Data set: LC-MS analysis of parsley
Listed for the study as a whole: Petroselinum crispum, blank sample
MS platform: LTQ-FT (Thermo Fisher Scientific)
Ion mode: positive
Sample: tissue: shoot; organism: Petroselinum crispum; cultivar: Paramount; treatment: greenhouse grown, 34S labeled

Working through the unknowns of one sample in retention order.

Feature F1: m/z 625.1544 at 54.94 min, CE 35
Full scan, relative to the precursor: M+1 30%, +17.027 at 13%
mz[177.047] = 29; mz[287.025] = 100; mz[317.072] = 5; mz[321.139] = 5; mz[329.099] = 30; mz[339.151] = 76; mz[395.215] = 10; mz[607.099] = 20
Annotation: Tentative composition C31H29O14+. This scan alone may not settle the call. Much of the strong signal is not assigned to this ion.

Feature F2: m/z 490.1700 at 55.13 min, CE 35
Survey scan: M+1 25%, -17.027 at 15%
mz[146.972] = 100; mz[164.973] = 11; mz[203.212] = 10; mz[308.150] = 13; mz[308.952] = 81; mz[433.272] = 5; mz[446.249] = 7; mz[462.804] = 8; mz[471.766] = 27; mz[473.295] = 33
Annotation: Tentative composition C24H28NO10+. This scan alone may not settle the call. Much of the strong signal is not assigned to this ion.

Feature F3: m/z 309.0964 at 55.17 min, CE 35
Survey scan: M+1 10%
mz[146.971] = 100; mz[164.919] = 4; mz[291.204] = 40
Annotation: Ion formula C15H17O7+; adduct and structure open. This scan alone may not settle the call. Much of the strong signal is not assigned to this ion.

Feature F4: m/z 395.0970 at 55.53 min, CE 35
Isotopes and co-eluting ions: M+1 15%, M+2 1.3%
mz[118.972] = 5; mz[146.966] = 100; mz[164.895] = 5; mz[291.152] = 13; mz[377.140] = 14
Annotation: Ion formula C18H19O10+; adduct and structure open. This scan alone may not settle the call. Much of the strong signal is not assigned to this ion.

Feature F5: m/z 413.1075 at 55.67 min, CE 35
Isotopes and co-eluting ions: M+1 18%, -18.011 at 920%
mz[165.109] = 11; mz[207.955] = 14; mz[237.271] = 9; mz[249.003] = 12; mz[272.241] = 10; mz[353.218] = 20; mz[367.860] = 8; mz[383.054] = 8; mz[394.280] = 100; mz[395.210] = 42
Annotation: Tentative composition C18H21O11+. This ion alone may not settle the call. Much of the strong signal is not assigned to this ion.

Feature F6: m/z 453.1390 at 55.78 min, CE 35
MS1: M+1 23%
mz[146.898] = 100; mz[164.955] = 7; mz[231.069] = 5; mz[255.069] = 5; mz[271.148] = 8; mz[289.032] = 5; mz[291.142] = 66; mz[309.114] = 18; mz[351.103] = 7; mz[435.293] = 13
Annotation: Ion formula C21H25O11+; adduct and structure open. This scan alone may not settle the call. Much of the strong signal is not assigned to this ion.

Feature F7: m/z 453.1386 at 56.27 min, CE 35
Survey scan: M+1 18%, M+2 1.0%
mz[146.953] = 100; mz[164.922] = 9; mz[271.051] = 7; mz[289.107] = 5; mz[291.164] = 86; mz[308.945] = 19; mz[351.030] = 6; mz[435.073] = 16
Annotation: Ion formula C21H25O11+; adduct and structure open. This scan alone may not settle the call. Much of the strong signal is not assigned to this ion.

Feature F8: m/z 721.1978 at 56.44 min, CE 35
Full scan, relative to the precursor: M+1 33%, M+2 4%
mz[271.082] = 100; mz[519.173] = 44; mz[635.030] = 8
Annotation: Candidate ion formulas, none certain: C34H33N4O14+ (82% of fragment height).

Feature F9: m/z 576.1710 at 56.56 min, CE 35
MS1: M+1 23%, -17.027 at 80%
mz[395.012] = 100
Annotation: Candidate ion formulas, none certain: C19H34N3O15S+ (83% of fragment height).

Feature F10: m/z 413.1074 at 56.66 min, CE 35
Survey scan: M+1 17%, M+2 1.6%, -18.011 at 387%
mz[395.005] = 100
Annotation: Tentative composition C18H21O11+. This ion alone may not settle the call. Much of the strong signal is not assigned to this ion.

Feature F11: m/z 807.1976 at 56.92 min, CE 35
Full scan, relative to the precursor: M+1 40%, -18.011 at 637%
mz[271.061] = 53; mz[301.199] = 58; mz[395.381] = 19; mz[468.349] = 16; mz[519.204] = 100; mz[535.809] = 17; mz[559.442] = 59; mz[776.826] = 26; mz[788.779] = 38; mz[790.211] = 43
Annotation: Tentative composition C36H39O21+. This ion alone may not settle the call. Much of the strong signal is not assigned to this ion.

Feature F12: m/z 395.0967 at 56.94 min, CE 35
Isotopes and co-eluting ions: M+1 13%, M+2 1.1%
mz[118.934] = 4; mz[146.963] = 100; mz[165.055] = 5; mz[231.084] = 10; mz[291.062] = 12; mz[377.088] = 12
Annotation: Ion formula C18H19O10+; adduct and structure open. This scan alone may not settle the call. Much of the strong signal is not assigned to this ion.

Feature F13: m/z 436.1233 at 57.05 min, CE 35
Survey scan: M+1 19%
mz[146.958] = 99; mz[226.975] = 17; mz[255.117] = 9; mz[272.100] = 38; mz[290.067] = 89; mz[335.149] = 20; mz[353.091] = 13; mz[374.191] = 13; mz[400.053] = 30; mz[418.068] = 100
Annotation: Tentative composition C20H22NO10+. This ion alone may not settle the call. Much of the strong signal is not assigned to this ion.

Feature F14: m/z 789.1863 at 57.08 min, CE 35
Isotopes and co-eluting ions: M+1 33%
mz[377.032] = 14; mz[395.150] = 100 (C23H23O6+); mz[425.096] = 22; mz[541.081] = 18 (C22H21O16+); mz[607.127] = 28 (C27H27O16+ (C9H10O4 lost)); mz[625.155] = 18 (C31H29O14+ (C5H8O6 lost)); mz[685.229] = 19; mz[727.128] = 29; mz[753.073] = 53; mz[771.128] = 23
Annotation: Tentative composition C36H37O20+. This scan alone may not settle the call.

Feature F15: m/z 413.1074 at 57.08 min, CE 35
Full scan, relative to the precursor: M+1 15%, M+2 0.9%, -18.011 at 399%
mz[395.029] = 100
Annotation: Tentative composition C18H21O11+. This ion alone may not settle the call. Much of the strong signal is not assigned to this ion.

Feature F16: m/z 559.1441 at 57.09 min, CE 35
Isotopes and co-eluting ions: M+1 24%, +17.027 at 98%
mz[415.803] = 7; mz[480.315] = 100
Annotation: Tentative composition C27H27O13+. This scan alone may not settle the call. Much of the strong signal is not assigned to this ion.

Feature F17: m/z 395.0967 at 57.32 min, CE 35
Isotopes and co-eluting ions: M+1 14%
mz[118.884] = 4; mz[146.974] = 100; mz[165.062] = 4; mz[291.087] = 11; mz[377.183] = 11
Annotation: Ion formula C18H19O10+; adduct and structure open. This scan alone may not settle the call. Much of the strong signal is not assigned to this ion.

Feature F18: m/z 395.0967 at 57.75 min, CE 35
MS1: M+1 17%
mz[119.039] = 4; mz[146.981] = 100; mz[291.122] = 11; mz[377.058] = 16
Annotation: Ion formula C18H19O10+; adduct and structure open. This scan alone may not settle the call. Much of the strong signal is not assigned to this ion.

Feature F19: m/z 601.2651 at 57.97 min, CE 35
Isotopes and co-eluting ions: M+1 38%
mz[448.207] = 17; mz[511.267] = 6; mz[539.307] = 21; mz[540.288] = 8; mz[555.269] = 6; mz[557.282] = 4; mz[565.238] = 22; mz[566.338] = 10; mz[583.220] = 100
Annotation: Ion formula C33H37N4O7+; adduct and structure open. This scan alone may not settle the call. Much of the strong signal is not assigned to this ion.

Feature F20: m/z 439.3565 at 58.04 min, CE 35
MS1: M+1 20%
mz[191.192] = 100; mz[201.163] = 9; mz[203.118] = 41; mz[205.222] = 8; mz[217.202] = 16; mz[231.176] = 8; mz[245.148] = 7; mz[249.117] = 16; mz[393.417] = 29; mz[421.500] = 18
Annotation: Tentative composition C30H47O2+. This scan alone may not settle the call. Much of the strong signal is not assigned to this ion.

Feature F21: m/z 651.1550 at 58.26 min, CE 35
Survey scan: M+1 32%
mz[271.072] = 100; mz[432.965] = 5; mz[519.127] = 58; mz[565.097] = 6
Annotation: Ion formula C29H31O17+; adduct and structure open. This scan alone may not settle the call. Much of the strong signal is not assigned to this ion.

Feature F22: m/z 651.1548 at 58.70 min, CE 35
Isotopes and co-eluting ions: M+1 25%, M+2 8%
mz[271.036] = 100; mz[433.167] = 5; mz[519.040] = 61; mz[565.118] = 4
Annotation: Ion formula C29H31O17+; adduct and structure open. This scan alone may not settle the call. Much of the strong signal is not assigned to this ion.

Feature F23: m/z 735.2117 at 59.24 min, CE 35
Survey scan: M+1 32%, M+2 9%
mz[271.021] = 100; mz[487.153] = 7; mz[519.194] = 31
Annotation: Candidate ion formulas, none certain: C28H40N4O17P+ (93% of fragment height).

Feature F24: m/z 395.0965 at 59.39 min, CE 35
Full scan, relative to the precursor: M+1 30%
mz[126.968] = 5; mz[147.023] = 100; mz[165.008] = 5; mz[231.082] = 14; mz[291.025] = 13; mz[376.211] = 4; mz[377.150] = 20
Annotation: Ion C18H19O10+, likely [M+H-H2O]+ of C18H20O11; structure open. This scan alone may not settle the call.
Possible structures for C18H20O11 [M+H-H2O]+ (probability): O=C(O)CC(=O)OCC1OC(O)C(OC(=O)C=Cc2ccc(O)cc2)C(O)C1O (in silico), p=0.13 | other, p=0.87

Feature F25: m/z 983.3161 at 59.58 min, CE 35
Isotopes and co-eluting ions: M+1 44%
mz[312.955] = 12; mz[349.191] = 16; mz[367.142] = 11; mz[385.111] = 9 (C15H22NaO10+); mz[403.001] = 13; mz[519.128] = 100; mz[560.864] = 10; mz[717.275] = 16; mz[735.059] = 83; mz[965.263] = 26
Annotation: Tentative composition C46H56NaO22+.

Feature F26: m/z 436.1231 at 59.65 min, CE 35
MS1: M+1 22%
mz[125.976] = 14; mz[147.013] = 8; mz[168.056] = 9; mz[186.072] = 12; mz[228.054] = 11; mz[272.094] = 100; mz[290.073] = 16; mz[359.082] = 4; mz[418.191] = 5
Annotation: Tentative composition C20H22NO10+. This ion alone may not settle the call.

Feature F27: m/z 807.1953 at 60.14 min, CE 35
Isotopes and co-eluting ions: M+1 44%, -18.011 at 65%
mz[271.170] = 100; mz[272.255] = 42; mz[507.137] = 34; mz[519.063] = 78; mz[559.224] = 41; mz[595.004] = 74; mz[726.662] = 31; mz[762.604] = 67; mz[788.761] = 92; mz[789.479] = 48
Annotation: Tentative composition C34H40NaO21+. Much of the strong signal is not assigned to this ion.

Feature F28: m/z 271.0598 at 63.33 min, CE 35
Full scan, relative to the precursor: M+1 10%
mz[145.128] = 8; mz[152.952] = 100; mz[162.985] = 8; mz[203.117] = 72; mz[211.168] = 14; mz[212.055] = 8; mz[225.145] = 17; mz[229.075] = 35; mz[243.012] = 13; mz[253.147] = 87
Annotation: Tentative composition C15H11O5+. This scan alone may not settle the call. Much of the strong signal is not assigned to this ion.

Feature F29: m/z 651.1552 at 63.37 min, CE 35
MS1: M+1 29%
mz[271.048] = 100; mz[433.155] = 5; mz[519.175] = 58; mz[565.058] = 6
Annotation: Ion formula C29H31O17+; adduct and structure open. This scan alone may not settle the call. Much of the strong signal is not assigned to this ion.

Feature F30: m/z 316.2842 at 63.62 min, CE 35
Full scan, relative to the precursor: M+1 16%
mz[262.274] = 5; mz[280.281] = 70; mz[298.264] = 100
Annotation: Tentative composition C18H38NO3+. This scan alone may not settle the call. Much of the strong signal is not assigned to this ion.
